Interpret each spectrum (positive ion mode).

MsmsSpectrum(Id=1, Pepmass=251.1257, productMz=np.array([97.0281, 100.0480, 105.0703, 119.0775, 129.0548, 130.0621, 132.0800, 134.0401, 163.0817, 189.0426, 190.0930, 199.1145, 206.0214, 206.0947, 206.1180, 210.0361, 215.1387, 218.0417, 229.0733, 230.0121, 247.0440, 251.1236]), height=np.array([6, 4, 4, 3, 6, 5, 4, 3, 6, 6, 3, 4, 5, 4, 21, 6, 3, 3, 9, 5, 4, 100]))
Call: Ion formula probably C12H20NaO4+. This scan alone may not settle the call. RT = 1.9 min

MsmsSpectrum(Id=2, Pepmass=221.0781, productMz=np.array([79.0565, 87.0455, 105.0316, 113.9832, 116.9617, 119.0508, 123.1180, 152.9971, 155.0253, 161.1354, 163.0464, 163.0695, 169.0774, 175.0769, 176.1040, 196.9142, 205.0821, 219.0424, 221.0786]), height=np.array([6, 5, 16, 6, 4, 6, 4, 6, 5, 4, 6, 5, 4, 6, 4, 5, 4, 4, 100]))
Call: Ion formula probably C10H14NaO4+. This scan alone may not settle the call. RT = 2.0 min

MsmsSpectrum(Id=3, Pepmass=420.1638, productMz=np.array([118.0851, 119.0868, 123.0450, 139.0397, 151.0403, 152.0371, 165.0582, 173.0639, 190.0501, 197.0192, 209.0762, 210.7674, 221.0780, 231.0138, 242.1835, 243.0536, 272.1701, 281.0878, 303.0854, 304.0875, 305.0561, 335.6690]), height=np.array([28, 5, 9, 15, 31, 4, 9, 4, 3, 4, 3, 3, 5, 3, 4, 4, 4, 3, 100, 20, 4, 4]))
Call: Ion formula C21H26NO8+; adduct and structure open. This scan alone may not settle the call. Confidence 0.97. RT = 2.0 min.
Assigned peaks: 139.0397: C7H7O3+; 303.0854: C16H15O6+

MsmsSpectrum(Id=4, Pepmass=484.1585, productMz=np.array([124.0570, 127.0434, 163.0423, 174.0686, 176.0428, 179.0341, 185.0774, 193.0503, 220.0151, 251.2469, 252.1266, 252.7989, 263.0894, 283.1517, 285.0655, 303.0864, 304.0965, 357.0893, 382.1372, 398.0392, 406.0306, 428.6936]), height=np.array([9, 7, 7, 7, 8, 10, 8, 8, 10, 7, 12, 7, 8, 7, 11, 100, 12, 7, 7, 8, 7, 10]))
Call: Losses from the precursor: C6H12O6 to 304.0965. RT = 2.1 min

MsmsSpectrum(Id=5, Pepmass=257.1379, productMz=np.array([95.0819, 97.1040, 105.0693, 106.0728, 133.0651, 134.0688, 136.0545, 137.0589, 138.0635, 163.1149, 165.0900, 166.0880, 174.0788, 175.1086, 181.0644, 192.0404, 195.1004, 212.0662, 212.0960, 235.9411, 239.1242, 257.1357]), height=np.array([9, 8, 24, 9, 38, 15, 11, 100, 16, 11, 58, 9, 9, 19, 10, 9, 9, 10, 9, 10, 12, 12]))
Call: Likely formula C13H20O5 ([M+H]+, ion C13H21O5+). Confidence 0.72. RT = 2.1 min.
Possible structures for C13H20O5 [M+H]+ (probability): 2-[4-(3-Hydroxypropyl)-2-methoxyphenoxy]-1,3-propanediol, COc1cc(CCCO)ccc1OC(CO)CO 20%; not listed 80%
Assigned peaks: 105.0693: C8H9+; 133.0651: C9H9O+; 137.0589: C8H9O2+; 165.0900: C10H13O2+ (C3H8O3 lost); 195.1004: C11H15O3+ (C2H6O2 lost); 257.1357: precursor

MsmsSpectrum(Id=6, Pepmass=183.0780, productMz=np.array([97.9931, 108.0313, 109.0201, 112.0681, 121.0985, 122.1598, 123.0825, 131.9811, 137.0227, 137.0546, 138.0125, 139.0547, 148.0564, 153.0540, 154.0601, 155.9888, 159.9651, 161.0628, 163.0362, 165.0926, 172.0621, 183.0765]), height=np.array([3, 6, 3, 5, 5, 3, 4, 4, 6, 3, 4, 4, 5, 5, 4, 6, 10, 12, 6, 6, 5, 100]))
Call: Not annotated. RT = 2.1 min

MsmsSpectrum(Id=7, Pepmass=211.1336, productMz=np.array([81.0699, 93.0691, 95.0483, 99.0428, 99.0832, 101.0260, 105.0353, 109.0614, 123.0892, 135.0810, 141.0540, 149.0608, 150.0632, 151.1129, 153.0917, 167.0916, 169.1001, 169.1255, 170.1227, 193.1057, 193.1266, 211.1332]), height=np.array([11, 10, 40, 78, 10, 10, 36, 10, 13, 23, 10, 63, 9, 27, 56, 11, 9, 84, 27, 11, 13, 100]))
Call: Ion formula C12H19O3+; adduct and structure open. This scan alone may not settle the call. RT = 2.2 min

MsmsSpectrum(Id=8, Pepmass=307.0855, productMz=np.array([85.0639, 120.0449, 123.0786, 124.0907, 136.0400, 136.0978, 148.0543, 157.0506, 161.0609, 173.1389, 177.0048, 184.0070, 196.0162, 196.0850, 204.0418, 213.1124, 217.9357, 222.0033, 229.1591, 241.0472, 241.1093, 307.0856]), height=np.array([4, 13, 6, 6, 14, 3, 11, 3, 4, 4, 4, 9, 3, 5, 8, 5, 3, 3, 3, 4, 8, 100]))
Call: Likely formula C13H14N4O3S ([M+H]+, ion C13H15N4O3S+). Confidence 0.82. RT = 2.2 min.
Possible structures for C13H14N4O3S [M+H]+ (probability): formylsulfamethin, Cc1cc(NS(=O)(=O)c2ccc(NC=O)cc2)nc(C)n1 14%; C=Nc1ccc(S(=O)(=O)Nc2nc(C)cc(C)n2)cc1O (in silico) 11%; Cc1cc(C)nc(NS(=O)(=O)c2ccc(NC=O)cc2)n1 5%; 4-[(4,6-dimethylpyrimidin-2-yl)sulfamoyl]benzamide, Cc1cc(C)nc(NS(=O)(=O)c2ccc(C(N)=O)cc2)n1 3%; not listed 67%
Assigned peaks: 85.0639: C5H9O+; 120.0449: C7H6NO+; 123.0786: C6H9N3+•; 136.0400: C7H6NO2+; 148.0543: C4H10N3OS+; 157.0506: C8H5N4+; 184.0070: C7H6NO3S+; 196.0162: C7H6N3O2S+; 196.0850: C9H12N2O3+•; 213.1124: C12H13N4+ (CH2O3S lost); 241.1093: C13H13N4O+ (H2O2S lost); 307.0856: precursor

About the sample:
Organism: Homo sapiens
MS platform: maXis
Material: feces
Study: Danone fermentation study
